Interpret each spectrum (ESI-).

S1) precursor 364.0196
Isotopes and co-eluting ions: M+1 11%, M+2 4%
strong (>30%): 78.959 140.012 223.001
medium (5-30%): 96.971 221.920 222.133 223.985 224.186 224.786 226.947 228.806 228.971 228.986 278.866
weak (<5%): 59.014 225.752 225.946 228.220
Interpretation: Tentative formulas, best first: C8H16NO11P2- 0.26. Losses from the precursor: C2H8NO4P to 223.001. Observed at 7.1 min. Collision energy 30.

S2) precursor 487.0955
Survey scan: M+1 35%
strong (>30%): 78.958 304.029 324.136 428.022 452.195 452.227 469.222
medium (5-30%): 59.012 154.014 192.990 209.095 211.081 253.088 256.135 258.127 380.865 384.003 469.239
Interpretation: Losses from the precursor: C3H9N to 428.022. Fragments with one fitting formula: 154.014 C6H4NO4-. Observed at 7.2 min. Collision energy 30.

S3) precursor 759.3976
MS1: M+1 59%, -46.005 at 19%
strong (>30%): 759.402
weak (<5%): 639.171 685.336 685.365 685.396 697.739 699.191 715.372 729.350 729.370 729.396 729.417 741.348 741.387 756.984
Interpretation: Tentative formulas, best first: C43H53F2N4O6- 0.34; C42H55N4O9- 0.11. Losses from the precursor: H2O to 741.387, C2H2O3 to 685.396. Observed at 7.2 min. Collision energy 30.

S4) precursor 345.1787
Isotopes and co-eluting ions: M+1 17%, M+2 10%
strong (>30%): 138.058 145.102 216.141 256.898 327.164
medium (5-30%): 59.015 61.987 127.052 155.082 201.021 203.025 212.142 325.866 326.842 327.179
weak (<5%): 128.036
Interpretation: Tentative composition C14H25N4O6-. Much of the strong signal is not assigned to this ion. Observed at 7.2 min. Collision energy 30.

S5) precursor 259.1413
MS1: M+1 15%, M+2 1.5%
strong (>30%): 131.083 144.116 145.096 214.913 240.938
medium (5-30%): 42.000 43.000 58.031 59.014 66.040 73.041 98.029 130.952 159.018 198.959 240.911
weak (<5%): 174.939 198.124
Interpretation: Fragments with one fitting formula: 131.083 C5H11N2O2-, 73.041 C2H5N2O-, 59.014 C2H3O2-. Observed at 7.3 min. Collision energy 30.

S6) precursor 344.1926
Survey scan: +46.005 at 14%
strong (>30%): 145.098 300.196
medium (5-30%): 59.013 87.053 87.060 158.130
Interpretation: Fragments with one fitting formula: 158.130 C7H16N3O-, 145.098 C6H13N2O2-, 59.013 C2H3O2-. Observed at 7.3 min. Collision energy 30.

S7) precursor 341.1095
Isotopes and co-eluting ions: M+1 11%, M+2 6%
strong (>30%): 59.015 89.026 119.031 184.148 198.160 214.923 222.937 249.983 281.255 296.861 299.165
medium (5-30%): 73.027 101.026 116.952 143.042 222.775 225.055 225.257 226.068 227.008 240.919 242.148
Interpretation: Tentative composition C12H21O11-. Much of the strong signal is not assigned to this ion. Observed at 7.3 min. Collision energy 30.

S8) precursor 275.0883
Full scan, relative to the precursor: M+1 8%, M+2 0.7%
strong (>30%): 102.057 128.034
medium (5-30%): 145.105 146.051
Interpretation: Composition C10H15N2O7-; not identified further. This scan alone may not settle the call. Observed at 7.3 min. Collision energy 30.

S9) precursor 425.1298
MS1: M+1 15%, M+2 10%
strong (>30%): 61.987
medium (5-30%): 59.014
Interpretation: Tentative composition C15H22N4NaO9-. Another ion of the same compound would help confirm this. Observed at 7.3 min. Collision energy 30.

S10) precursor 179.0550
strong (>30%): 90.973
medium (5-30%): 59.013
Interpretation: Tentative composition C6H11O6-. Another ion of the same compound would help confirm this. Much of the strong signal is not assigned to this ion. The spectrum may be mixed. Observed at 7.4 min. Collision energy 30.

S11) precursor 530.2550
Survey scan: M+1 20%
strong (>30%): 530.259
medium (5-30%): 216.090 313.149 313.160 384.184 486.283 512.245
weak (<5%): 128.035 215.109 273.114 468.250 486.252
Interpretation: Tentative formulas, best first: C24H40N3O8S- 0.18. Losses from the precursor: H2O to 512.245. Fragments with one fitting formula: 128.035 C5H6NO3-. Observed at 7.4 min. Collision energy 30.

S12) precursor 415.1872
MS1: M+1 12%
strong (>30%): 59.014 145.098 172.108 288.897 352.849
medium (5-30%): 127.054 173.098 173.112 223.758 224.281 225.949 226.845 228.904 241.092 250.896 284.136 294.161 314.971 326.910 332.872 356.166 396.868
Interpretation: Fragments with one fitting formula: 145.098 C6H13N2O2-, 59.014 C2H3O2-. Observed at 7.4 min. Collision energy 30.

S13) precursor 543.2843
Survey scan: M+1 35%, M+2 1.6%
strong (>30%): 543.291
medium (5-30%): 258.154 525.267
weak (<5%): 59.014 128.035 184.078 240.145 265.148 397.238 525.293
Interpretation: Fragments with one fitting formula: 128.035 C5H6NO3-, 59.014 C2H3O2-. Observed at 7.5 min. Collision energy 30.

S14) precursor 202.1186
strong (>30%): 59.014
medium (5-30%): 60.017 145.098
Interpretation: Tentative formulas, best first: C8H16N3O3- 0.39. Fragments with one fitting formula: 145.098 C6H13N2O2-, 59.014 C2H3O2-. The spectrum may be mixed. Observed at 7.6 min. Collision energy 30.

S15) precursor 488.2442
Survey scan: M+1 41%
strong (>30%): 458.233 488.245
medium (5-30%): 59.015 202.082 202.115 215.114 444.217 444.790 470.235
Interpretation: Losses from the precursor: H2O to 470.235, CH2O to 458.233. Fragments with one fitting formula: 59.015 C2H3O2-. Observed at 7.6 min. Collision energy 30.

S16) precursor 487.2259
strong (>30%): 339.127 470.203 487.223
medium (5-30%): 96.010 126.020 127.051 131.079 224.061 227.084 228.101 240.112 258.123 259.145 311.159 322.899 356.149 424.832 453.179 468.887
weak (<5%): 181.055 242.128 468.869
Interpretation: Tentative formulas, best first: C26H35N2O5S- 0.26. Fragments with one fitting formula: 127.051 C5H7N2O2-, 126.020 C5H4NO3-. Observed at 7.9 min. Collision energy 30.

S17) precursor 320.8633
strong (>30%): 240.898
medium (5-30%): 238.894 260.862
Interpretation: Reads as inorganic or metal-containing ion. (p = 0.80). Observed at 7.9 min. Collision energy 30.

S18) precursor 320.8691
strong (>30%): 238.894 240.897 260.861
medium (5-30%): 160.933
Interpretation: Reads as inorganic or metal-containing ion. (p = 0.80). Observed at 7.9 min. Collision energy 30.

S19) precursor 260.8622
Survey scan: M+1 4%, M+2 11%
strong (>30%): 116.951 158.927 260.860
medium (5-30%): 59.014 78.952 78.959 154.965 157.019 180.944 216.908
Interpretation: Reads as inorganic or metal-containing ion. (p = 0.80). Observed at 8.0 min. Collision energy 30.

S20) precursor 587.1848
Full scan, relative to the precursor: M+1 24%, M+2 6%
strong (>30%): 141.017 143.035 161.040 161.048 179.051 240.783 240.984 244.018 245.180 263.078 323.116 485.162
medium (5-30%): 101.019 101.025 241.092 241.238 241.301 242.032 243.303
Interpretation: Losses from the precursor: C12H20O10 to 263.078. Fragments with one fitting formula: 101.025 C4H5O3-. Observed at 8.0 min. Collision energy 30.

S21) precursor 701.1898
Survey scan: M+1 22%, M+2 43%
strong (>30%): 587.178 [C23H36ClO15-] 701.194 [C24H42ClO21- (precursor)]
medium (5-30%): 161.045 [C6H9O5-] 179.054 503.165 545.192 [C17H37O19-]
weak (<5%): 341.095 [C20H18ClO3-] 341.113
Interpretation: Tentative composition C24H42ClO21-. (p = 0.66). Observed at 8.0 min. Collision energy 30.

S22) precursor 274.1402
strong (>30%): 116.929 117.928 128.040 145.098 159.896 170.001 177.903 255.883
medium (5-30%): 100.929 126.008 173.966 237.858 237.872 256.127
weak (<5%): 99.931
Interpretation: Tentative composition C11H20N3O5-. The call may need more than this one scan. Much of the strong signal is not assigned to this ion. The spectrum may be mixed. Observed at 8.2 min. Collision energy 30.

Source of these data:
Species named by the depositors: Galaxea fascicularis, Clavularia inflata
Acquired on: ABI Sciex 6600 TripleTOF
Method: HILIC, negative mode
Time: 72 h
Treatment: control (27 °C)
Material: whole coral holobiont
Sample: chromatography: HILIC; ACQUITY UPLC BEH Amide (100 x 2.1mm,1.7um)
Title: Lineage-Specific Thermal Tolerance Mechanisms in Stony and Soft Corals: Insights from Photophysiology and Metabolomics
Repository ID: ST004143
